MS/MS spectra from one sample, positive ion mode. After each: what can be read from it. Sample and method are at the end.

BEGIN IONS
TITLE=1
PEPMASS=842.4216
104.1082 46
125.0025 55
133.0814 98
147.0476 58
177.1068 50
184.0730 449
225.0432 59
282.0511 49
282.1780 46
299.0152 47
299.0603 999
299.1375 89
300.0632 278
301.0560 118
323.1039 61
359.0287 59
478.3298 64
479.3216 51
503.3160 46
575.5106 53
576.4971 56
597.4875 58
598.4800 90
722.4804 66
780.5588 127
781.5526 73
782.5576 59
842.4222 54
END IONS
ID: Likely siloxane background ion. Estimated probability 0.95. Eluted at 441 s.

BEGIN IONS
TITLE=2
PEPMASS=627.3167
148.0623 55
184.0699 96 C7H10N3O3+
202.0879 122
213.0983 54
227.1133 78 C9H15N4O3+
239.1172 60 C15H15N2O+
241.1303 47
255.1105 55 C15H15N2O2+
256.1126 51 C19H14N+
285.1600 45
287.1412 59 C21H19O+
298.1297 62
299.1410 151 C22H19O+
311.1399 176
313.1543 999
314.1574 184
315.1247 73 C19H15N4O+
315.1644 178 C13H23N4O5+
316.1662 81
325.1468 46 C14H21N4O5+
327.1696 543 C19H23N2O3+
328.1790 176 C22H22N3+
477.9942 47
542.0149 57
611.2740 51
623.9658 46
624.0370 321
625.0547 45
END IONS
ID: C36H43N4O6+; most likely C36H42N4O6 as [M+H]+. No structure assigned. Likely class: Tetrapyrroles and derivatives. A better scan would help confirm this. Estimated probability 0.76. Eluted at 410 s.

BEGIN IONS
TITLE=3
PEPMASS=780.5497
86.0965 34
124.9982 20
146.9807 999 C2H5NaO4P+
164.9920 59 C2H7NaO5P+
184.0719 836
185.0777 33
239.2383 33
263.2362 37
441.2349 27
465.2371 64 C23H39NaO6P+
478.3263 32
502.3307 32
575.5035 362
576.5034 155
597.4836 681
598.4901 332
599.4931 69
721.4766 527 C39H71NaO8P+ loss of C3H9N
722.4827 234
723.4808 47
780.5479 522 C42H80NNaO8P+ (precursor)
END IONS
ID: C42H80NNaO8P+; most likely C42H80NO8P as [M+Na]+. No structure assigned. Likely class: Glycerophospholipids. Estimated probability 0.74. Eluted at 452 s.

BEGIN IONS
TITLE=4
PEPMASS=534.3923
86.0866 61
104.1070 816 C5H14NO+
105.1149 62
111.0700 67
124.9992 279 C2H6O4P+
181.0297 55
184.0715 999 C5H15NO4P+
185.0755 73
189.0471 43
199.1049 43
240.1029 57
291.1492 51
328.1600 43
337.2085 69
478.3282 48 C24H49NO6P+ loss of C4H8
532.3799 43
534.3880 210 C28H57NO6P+ (precursor)
END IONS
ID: C28H57NO6P+; most likely C28H56NO6P as [M+H]+. No structure assigned. Likely class: Glycerophospholipids. Estimated probability 0.93. Eluted at 429 s.

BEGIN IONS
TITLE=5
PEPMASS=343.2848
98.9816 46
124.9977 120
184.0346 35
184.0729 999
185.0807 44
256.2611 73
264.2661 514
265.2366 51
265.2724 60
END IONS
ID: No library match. Tentative formulas, best first: C21H35N4+ 0.18. Eluted at 489 s.

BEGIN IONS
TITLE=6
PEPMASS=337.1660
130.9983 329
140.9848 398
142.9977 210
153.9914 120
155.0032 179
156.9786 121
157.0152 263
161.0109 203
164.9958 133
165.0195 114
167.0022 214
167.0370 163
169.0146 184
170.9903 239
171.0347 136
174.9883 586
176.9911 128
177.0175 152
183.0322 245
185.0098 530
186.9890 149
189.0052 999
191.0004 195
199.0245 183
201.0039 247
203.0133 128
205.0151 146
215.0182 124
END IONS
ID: Likely metal adduct ion. Estimated probability 0.71. Eluted at 473 s.

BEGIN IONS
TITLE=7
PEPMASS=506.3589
86.0958 50 C5H12N+
104.1064 697 C5H14NO+
105.1100 33
124.9989 205 C2H6O4P+
181.0254 51 C5H10O5P+
184.0722 999 C5H15NO4P+
185.0745 37
240.0998 38
506.3612 80 C26H53NO6P+ (precursor)
END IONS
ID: Tentatively the lipid LPC O-18:2 (C26H52NO6P, [M+H]+). Estimated probability 0.51. Eluted at 415 s.

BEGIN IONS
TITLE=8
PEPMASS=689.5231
133.0942 72
147.1006 106 C7H15O3+
163.0101 70
184.0748 999 C12H10NO+
209.0839 89
215.0214 76
229.0302 80
239.2358 216 C16H31O+
240.2385 110
247.0496 76
271.1017 85 C8H20N2O6P+
313.2746 496
337.1954 136
353.2590 130
354.2653 97
355.2736 193
356.2768 94
359.1699 248 C16H28N2O5P+
360.1495 92
387.2036 112
389.1906 80
403.2102 136
405.2135 225 C18H34N2O6P+
407.2157 123 C19H36O7P+
463.2372 116
478.3318 152
479.2531 152
480.2654 72
END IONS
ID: Tentative composition C37H74N2O7P+. A better scan would help confirm this. Estimated probability 0.70. Eluted at 469 s.

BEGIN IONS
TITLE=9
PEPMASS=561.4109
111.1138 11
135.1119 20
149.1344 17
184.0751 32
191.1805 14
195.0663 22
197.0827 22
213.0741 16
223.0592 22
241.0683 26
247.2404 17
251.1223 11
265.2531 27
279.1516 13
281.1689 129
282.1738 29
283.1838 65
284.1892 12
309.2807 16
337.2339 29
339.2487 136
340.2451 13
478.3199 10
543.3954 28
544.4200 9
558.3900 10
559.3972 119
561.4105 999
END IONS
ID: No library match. Tentative formulas, best first: C29H57N2O8+ 0.08. Eluted at 499 s.

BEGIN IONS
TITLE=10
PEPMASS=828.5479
86.0961 55 C5H12N+
104.1070 22
124.9972 29
146.9798 525 C2H5NaO4P+
184.0720 999
185.0759 44
239.2316 21
305.9792 69
309.2781 26
441.2342 26
478.3260 21
513.2391 56
623.5038 119 C41H67O4+
624.5064 66
625.5146 41
645.4855 886
646.4894 322
647.4990 187
648.5066 39
769.4766 491 C43H71NaO8P+ loss of C3H9N
770.4812 219
771.4863 93
772.4796 27
828.5524 433 C46H80NNaO8P+ (precursor)
END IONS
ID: Tentative composition C46H80NNaO8P+. Likely class: Glycerophospholipids. Estimated probability 0.89. Eluted at 492 s.

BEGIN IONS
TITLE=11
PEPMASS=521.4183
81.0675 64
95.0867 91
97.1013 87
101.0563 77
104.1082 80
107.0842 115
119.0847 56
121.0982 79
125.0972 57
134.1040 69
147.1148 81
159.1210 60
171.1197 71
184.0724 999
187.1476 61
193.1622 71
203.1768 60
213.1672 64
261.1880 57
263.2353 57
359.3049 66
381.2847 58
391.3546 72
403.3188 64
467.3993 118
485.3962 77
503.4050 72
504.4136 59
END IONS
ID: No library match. No confident formula. Small ions: 119.0847 C9H11+, 97.1013 C7H13+. Eluted at 489 s.

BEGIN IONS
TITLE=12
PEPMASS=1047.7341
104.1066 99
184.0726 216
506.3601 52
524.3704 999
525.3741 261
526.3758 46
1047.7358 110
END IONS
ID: Composition C52H109N2O14P2+; not identified further. Much of the strong signal is not assigned to this ion. Eluted at 434 s.

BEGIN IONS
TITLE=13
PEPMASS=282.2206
106.0654 22
134.0956 999 C9H12N+
135.0992 120
170.0943 24
210.1267 141 C15H16N+ loss of C5H12
211.1341 191
212.1386 26
282.2201 895 C20H28N+ (precursor)
END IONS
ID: [M+H]+ of C20H27N; best candidate, uncertain: N-phenyl-4-(2,4,4-trimethylpentan-2-yl)aniline, CC(C)(C)CC(C)(C)c1ccc(Nc2ccccc2)cc1. Likely class: Benzene and substituted derivatives. Estimated probability 0.58. Eluted at 487 s.
Candidates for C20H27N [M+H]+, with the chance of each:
  N-phenyl-4-(2,4,4-trimethylpentan-2-yl)aniline, CC(C)(C)CC(C)(C)c1ccc(Nc2ccccc2)cc1: 0.58
  DBDPA, CC(C)(C)c1ccc(Nc2ccc(C(C)(C)C)cc2)cc1: 0.10
  4-(2-methylheptan-2-yl)-N-phenylaniline, CCCCCC(C)(C)c1ccc(Nc2ccccc2)cc1: 0.06
  something else: 0.26

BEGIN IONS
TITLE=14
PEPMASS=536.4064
86.0951 93 C5H12N+
89.0565 24
104.1062 746 C5H14NO+
105.1094 93
115.0762 26
124.9975 130
137.0934 40
149.0951 25
163.0135 36
163.1490 30
175.1496 26
184.0719 999 C5H15NO4P+
185.0766 39
185.1318 24
240.1000 23
308.1078 24
334.1717 31
335.1629 37
337.2036 44
363.1655 26
391.3708 23
459.3236 30
478.3296 32
479.3240 22
533.2645 26
533.3834 89
534.3871 91
536.4046 298 C28H59NO6P+ (precursor)
END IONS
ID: Tentatively the lipid LPC O-20:1 (C28H58NO6P, [M+H]+). Estimated probability 0.54. Eluted at 460 s.

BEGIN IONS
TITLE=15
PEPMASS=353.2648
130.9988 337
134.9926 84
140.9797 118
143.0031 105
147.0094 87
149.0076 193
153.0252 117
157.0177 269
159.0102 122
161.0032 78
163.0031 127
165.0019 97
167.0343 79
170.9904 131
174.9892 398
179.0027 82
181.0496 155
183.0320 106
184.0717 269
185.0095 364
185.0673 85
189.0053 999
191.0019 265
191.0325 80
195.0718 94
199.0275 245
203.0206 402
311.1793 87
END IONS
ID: Tentative composition C19H38NaO4+. Another ion of the same compound would help confirm this. Much of the strong signal is not assigned to this ion. Eluted at 461 s.

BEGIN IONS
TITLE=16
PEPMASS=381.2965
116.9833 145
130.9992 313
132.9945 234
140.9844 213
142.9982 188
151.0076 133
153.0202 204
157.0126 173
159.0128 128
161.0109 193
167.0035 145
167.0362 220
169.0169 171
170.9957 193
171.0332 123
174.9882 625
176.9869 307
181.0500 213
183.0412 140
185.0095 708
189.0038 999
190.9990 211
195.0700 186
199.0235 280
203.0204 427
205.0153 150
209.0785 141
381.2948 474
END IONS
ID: Tentative composition C21H42NaO4+. Another ion of the same compound would help confirm this. Much of the strong signal is not assigned to this ion. Eluted at 500 s.

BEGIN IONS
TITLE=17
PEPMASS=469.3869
107.0856 229 C8H11+
109.1045 125
119.0861 156 C9H11+
121.1003 193 C9H13+
131.0851 128 C10H11+
133.1013 317 C10H13+
135.1157 304 C10H15+
137.1336 173
145.0984 173
147.1134 226
149.1301 183
161.1321 141 C12H17+
163.1461 142 C12H19+
173.1315 168 C13H17+
175.1465 196 C13H19+
177.1630 144 C13H21+
187.1463 129 C14H19+
189.1614 146 C14H21+
207.1779 140
245.2241 139 C18H29+
263.2327 210
273.2225 146
291.2305 532
292.2346 129
397.3492 149
415.3574 999 C28H47O2+ loss of 3 H2O
416.3594 234
433.3630 151 C28H49O3+ loss of 2 H2O
END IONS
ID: Tentative composition C28H53O5+. Estimated probability 0.71. Eluted at 496 s.

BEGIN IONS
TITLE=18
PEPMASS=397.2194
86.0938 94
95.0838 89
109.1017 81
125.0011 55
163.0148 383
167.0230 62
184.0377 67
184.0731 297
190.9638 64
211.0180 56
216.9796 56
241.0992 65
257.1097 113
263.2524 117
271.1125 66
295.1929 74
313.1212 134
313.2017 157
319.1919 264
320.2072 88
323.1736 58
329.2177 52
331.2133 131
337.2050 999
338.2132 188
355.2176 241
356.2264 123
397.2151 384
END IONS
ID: Tentative composition C21H33O7+. Much of the strong signal is not assigned to this ion. Eluted at 432 s.

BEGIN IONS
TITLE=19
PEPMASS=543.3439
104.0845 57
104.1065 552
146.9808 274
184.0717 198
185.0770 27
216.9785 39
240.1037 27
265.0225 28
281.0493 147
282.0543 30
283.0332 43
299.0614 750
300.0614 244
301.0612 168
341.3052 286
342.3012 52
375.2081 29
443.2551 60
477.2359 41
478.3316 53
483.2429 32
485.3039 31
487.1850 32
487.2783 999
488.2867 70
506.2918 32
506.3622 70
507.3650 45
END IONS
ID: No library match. No confident formula. Precursor loses C4H8 to 487.2783. Small ions: 104.1065 C5H14NO+. Possible markers: 104.1065 (choline). Eluted at 436 s.

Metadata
Sample origin: Homo sapiens
Instrument: maXis
Sample metadata: material: plasma
Data set: S aureus infection biomarkers
Keywords: GNPS, Metabolomics, plasma, human
